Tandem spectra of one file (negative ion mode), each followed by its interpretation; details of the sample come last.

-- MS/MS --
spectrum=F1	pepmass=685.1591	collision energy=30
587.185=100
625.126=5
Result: Tentative composition C29H33O19-. Another ion of the same compound would help confirm this. Some main peaks are unassigned, so the spectrum may be mixed. RT 5.5 min.

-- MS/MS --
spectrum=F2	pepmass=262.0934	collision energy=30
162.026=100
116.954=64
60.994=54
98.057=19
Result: Tentative composition C10H16NO7-. Another ion of the same compound would help confirm this. Some main peaks are unassigned, so the spectrum may be mixed. RT 5.5 min.

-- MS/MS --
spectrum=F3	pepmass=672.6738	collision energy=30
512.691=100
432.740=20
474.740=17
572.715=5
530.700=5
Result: Likely inorganic or metal-containing ion. (p = 0.80). RT 5.5 min.

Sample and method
Acquired on: ABI Sciex 6600 TripleTOF
Study design: Two symbiotic corals, the stony coral Galaxea fascicularis and the soft coral Clavularia inflata, were exposed to acute heat stress (33 °C for 72 h) or kept at 27 °C. Whole holobiont metabolomes were compared to identify lineage-specific thermal responses.
Preparation in this study: Frozen holobiont ground, extracted with methanol/acetonitrile/water (2:2:1), dried, reconstituted in acetonitrile/water; HILIC (BEH Amide) LC-MS/MS on TripleTOF 6600, IDA, positive and negative modes.
Method: HILIC, negative mode
Run type: pooled QC
This injection: sample source: holobiont; chromatography: HILIC; ACQUITY UPLC BEH Amide (100 x 2.1mm,1.7um)
Study: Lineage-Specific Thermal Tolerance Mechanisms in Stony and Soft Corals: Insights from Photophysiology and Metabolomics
